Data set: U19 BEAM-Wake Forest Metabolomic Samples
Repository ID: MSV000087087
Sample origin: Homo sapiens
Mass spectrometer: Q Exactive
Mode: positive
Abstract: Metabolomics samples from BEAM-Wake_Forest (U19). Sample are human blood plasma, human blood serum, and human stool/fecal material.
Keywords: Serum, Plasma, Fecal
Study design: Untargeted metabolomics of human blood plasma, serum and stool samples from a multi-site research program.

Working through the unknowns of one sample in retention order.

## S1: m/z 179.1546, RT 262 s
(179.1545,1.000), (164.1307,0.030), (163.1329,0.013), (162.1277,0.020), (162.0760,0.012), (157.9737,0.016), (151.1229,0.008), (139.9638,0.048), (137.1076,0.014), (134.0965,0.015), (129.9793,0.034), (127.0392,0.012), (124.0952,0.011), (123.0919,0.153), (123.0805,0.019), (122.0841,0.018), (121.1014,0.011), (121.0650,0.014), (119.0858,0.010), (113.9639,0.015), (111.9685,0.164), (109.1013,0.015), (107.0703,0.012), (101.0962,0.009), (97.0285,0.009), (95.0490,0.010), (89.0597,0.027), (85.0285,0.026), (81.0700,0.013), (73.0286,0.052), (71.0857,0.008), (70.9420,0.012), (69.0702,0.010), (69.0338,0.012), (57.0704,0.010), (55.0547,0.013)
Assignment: Best ion formula, uncertain: C11H19N2+.

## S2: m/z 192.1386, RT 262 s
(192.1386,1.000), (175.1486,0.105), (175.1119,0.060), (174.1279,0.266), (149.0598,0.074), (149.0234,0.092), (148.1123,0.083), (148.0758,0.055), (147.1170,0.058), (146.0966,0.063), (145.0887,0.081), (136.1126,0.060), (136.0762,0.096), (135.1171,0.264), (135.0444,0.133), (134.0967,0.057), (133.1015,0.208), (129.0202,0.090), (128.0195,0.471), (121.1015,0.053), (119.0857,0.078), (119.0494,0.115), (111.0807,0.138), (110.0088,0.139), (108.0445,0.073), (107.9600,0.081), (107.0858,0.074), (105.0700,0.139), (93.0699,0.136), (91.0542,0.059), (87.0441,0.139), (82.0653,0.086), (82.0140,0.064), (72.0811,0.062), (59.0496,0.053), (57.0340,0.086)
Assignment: Best ion formula, uncertain: C12H18NO+. The call may need more than this one scan.
Structure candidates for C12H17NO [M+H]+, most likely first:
  DEET, CCN(CC)C(=O)c1cccc(C)c1 (0.11)
  N,N-diethyl-4-methylbenzamide, CCN(CC)C(=O)c1ccc(C)cc1 (0.04)
  something else (0.85)
Peak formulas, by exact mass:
  57.0340: C3H5O+ (loss of C9H13N)
  59.0496: C3H7O+ (loss of C9H11N)
  72.0811: C4H10N+ (loss of C8H8O)
  82.0653: C5H8N+ (loss of C7H10O)
  91.0542: C7H7+ (loss of C5H11NO)
  93.0699: C7H9+ (loss of C5H9NO)
  105.0700: C8H9+ (loss of C4H9NO)
  107.0858: C8H11+ (loss of C4H7NO)
  108.0445: C6H6NO+ (loss of C6H12)
  111.0807: C7H11O+ (loss of C5H7N)
  119.0494: C8H7O+ (loss of C4H11N)
  119.0857: C9H11+ (loss of C3H7NO)
  121.1015: C9H13+ (loss of C3H5NO)
  133.1015: C10H13+ (loss of C2H5NO)
  134.0967: C9H12N+ (loss of C3H6O)
  135.1171: C10H15+ (loss of C2H3NO)
  136.0762: C8H10NO+ (loss of C4H8)
  136.1126: C9H14N+ (loss of C3H4O)
  145.0887: C10H11N+•
  146.0966: C10H12N+ (loss of C2H6O)
  147.1170: C11H15+ (loss of CH3NO)
  148.0758: C9H10NO+ (loss of C3H8)
  148.1123: C10H14N+ (loss of C2H4O)
  174.1279: C12H16N+ (loss of H2O)
  175.1119: C12H15O+ (loss of NH3)
  192.1386: precursor

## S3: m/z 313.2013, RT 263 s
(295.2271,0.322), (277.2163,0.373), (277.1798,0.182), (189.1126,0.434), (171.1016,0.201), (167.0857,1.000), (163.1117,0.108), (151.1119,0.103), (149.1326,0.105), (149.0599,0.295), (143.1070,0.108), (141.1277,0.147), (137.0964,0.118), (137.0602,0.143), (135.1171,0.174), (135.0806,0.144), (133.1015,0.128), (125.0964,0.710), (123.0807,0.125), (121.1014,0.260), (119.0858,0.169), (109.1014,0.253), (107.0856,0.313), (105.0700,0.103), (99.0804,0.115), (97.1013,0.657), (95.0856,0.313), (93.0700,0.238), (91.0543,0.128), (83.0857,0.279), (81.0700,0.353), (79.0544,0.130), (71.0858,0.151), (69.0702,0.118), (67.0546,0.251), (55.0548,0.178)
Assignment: Best ion formula, uncertain: C17H29O5+.
Peak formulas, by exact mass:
  55.0548: C4H7+
  67.0546: C5H7+
  69.0702: C5H9+
  71.0858: C5H11+
  79.0544: C6H7+
  81.0700: C6H9+
  83.0857: C6H11+
  91.0543: C7H7+
  93.0700: C7H9+
  95.0856: C7H11+
  97.1013: C7H13+
  99.0804: C6H11O+
  105.0700: C8H9+
  107.0856: C8H11+
  109.1014: C8H13+
  119.0858: C9H11+ (loss of C8H18O5)
  121.1014: C9H13+ (loss of C8H16O5)
  123.0807: C8H11O+ (loss of C9H18O4)
  125.0964: C8H13O+ (loss of C9H16O4)
  133.1015: C10H13+ (loss of C7H16O5)
  135.0806: C9H11O+ (loss of C8H18O4)
  135.1171: C10H15+ (loss of C7H14O5)
  137.0602: C8H9O2+ (loss of C9H20O3)
  137.0964: C9H13O+ (loss of C8H16O4)
  141.1277: C9H17O+ (loss of C8H12O4)
  143.1070: C8H15O2+ (loss of C9H14O3)
  149.0599: C9H9O2+ (loss of C8H20O3)
  149.1326: C11H17+ (loss of C6H12O5)
  151.1119: C10H15O+ (loss of C7H14O4)
  163.1117: C11H15O+ (loss of C6H14O4)
  167.0857: C13H11+ (loss of C4H18O5)
  171.1016: C9H15O3+ (loss of C8H14O2)
  189.1126: C9H17O4+ (loss of C8H12O)
  277.1798: C17H25O3+ (loss of 2 H2O)

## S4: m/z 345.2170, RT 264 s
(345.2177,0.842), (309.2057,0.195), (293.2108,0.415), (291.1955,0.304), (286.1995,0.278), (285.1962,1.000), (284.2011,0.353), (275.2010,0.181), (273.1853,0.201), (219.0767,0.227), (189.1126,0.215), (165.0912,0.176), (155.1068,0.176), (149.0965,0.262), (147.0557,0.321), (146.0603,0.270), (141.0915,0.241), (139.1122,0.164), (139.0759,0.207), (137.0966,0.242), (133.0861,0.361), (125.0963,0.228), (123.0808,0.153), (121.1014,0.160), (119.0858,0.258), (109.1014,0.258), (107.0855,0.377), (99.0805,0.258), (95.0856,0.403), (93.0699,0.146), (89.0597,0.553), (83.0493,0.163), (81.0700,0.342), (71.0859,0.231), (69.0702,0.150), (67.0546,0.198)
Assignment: Ion C20H29N2O3+, likely [M+H]+ of C20H28N2O3; structure open. A better scan would help confirm this.
Peak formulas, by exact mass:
  67.0546: C5H7+
  69.0702: C5H9+
  71.0859: C5H11+
  81.0700: C6H9+
  83.0493: C5H7O+
  93.0699: C7H9+
  95.0856: C7H11+
  99.0805: C6H11O+
  107.0855: C8H11+
  109.1014: C8H13+
  119.0858: C9H11+
  121.1014: C9H13+
  123.0808: C8H11O+
  125.0963: C8H13O+
  137.0966: C9H13O+
  139.0759: C8H11O2+
  139.1122: C9H15O+
  141.0915: C8H13O2+
  146.0603: C9H8NO+ (loss of C11H21NO2)
  147.0557: C8H7N2O+ (loss of C12H22O2)
  149.0965: C10H13O+ (loss of C10H16N2O2)
  155.1068: C9H15O2+ (loss of C11H14N2O)
  165.0912: C10H13O2+ (loss of C10H16N2O)
  219.0767: C11H11N2O3+ (loss of C9H18)
  273.1853: C18H25O2+ (loss of C2H4N2O)
  275.2010: C18H27O2+ (loss of C2H2N2O)
  284.2011: C19H26NO+ (loss of CH3NO2)
  285.1962: C18H25N2O+ (loss of C2H4O2)
  291.1955: C18H27O3+ (loss of C2H2N2)
  345.2177: precursor

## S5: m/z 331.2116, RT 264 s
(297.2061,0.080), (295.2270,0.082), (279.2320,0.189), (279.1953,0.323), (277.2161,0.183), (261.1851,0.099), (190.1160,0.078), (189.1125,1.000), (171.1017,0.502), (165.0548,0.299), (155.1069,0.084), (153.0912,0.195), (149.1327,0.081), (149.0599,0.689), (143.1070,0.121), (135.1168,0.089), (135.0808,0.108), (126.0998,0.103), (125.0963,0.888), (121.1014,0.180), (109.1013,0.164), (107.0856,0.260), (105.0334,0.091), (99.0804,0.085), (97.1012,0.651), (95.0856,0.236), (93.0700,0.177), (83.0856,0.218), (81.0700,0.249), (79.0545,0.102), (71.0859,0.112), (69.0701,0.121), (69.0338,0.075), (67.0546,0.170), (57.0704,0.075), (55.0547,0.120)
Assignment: Ion C17H31O6+, likely [M+H]+ of C17H30O6; structure open.
Peak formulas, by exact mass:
  55.0547: C4H7+
  57.0704: C4H9+
  67.0546: C5H7+
  69.0338: C4H5O+
  69.0701: C5H9+
  71.0859: C5H11+
  79.0545: C6H7+
  81.0700: C6H9+
  83.0856: C6H11+
  93.0700: C7H9+
  95.0856: C7H11+
  97.1012: C7H13+
  99.0804: C6H11O+
  105.0334: C7H5O+
  107.0856: C8H11+
  109.1013: C8H13+
  121.1014: C9H13+
  125.0963: C8H13O+
  135.0808: C9H11O+ (loss of C8H20O5)
  135.1168: C10H15+ (loss of C7H16O6)
  143.1070: C8H15O2+ (loss of C9H16O4)
  149.0599: C9H9O2+ (loss of C8H22O4)
  149.1327: C11H17+ (loss of C6H14O6)
  153.0912: C9H13O2+ (loss of C8H18O4)
  155.1069: C9H15O2+ (loss of C8H16O4)
  165.0548: C9H9O3+ (loss of C8H22O3)
  171.1017: C9H15O3+ (loss of C8H16O3)
  189.1125: C9H17O4+ (loss of C8H14O2)

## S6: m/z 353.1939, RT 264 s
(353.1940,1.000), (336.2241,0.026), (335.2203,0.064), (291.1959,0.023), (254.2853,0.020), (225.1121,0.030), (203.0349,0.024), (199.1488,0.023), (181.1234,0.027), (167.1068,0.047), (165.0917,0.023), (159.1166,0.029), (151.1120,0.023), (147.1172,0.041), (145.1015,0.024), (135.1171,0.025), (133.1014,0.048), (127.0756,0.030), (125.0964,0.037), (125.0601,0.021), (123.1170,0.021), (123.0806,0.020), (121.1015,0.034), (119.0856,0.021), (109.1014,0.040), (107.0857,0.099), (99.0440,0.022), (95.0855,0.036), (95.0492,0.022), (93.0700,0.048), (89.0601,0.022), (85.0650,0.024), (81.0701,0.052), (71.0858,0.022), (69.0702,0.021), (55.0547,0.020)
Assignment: Best ion formula, uncertain: C17H30NaO6+. This ion alone may not settle the call.
Peak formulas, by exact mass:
  55.0547: C4H7+
  69.0702: C5H9+
  71.0858: C5H11+
  81.0701: C6H9+
  85.0650: C5H9O+
  89.0601: C4H9O2+
  93.0700: C7H9+
  95.0492: C6H7O+
  95.0855: C7H11+
  99.0440: C5H7O2+
  107.0857: C8H11+
  109.1014: C8H13+
  119.0856: C9H11+
  121.1015: C9H13+
  123.0806: C8H11O+
  123.1170: C9H15+
  125.0601: C7H9O2+
  125.0964: C8H13O+
  127.0756: C7H11O2+
  133.1014: C10H13+
  135.1171: C10H15+
  145.1015: C11H13+
  147.1172: C11H15+
  151.1120: C10H15O+
  159.1166: C12H15+ (loss of C5H15NaO6)
  165.0917: C10H13O2+ (loss of C7H17NaO4)
  167.1068: C10H15O2+ (loss of C7H15NaO4)
  181.1234: C11H17O2+ (loss of C6H13NaO4)
  199.1488: C15H19+ (loss of C2H11NaO6)
  225.1121: C12H17O4+ (loss of C5H13NaO2)
  353.1940: precursor

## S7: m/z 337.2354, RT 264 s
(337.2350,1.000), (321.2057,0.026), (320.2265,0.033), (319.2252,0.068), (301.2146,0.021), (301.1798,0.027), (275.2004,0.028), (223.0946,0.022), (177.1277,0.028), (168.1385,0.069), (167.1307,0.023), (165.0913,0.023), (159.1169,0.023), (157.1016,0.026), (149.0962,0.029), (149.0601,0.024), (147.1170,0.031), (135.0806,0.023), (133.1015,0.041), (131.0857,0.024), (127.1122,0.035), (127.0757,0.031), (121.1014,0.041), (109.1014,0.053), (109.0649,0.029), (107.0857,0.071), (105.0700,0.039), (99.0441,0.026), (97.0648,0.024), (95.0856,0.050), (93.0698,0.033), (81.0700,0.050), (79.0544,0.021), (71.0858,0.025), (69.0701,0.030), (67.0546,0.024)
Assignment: Tentatively the lipid FA 18:1;O2 (C18H34O4, [M+Na]+). This ion alone may not settle the call.
Peak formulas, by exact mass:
  67.0546: C5H7+
  69.0701: C5H9+
  71.0858: C5H11+
  79.0544: C6H7+
  81.0700: C6H9+
  93.0698: C7H9+
  95.0856: C7H11+
  97.0648: C6H9O+
  99.0441: C5H7O2+
  105.0700: C8H9+
  107.0857: C8H11+
  109.0649: C7H9O+
  109.1014: C8H13+
  121.1014: C9H13+
  127.0757: C7H11O2+
  127.1122: C8H15O+
  131.0857: C10H11+
  133.1015: C10H13+
  135.0806: C9H11O+
  147.1170: C11H15+ (loss of C7H19NaO4)
  149.0962: C10H13O+ (loss of C8H21NaO3)
  157.1016: C12H13+ (loss of C6H21NaO4)
  159.1169: C12H15+ (loss of C6H19NaO4)
  165.0913: C10H13O2+ (loss of C8H21NaO2)
  177.1277: C12H17O+ (loss of C6H17NaO3)
  223.0946: C10H16NaO4+ (loss of C8H18)
  319.2252: C18H32NaO3+ (loss of H2O)
  337.2350: precursor

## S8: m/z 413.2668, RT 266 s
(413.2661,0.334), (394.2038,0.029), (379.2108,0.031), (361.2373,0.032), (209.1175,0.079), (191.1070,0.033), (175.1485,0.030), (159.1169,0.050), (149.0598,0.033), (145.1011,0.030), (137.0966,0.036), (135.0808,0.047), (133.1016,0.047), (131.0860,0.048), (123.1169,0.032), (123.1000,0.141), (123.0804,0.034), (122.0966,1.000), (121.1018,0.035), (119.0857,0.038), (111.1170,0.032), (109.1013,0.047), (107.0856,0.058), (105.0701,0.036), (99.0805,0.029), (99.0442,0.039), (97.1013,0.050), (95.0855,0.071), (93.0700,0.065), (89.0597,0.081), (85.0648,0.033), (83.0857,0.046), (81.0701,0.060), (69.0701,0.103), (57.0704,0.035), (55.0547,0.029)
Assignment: Best ion formula, uncertain: C24H38NaO4+. A better scan would help confirm this. Some main peaks are unassigned, so the spectrum may be mixed.
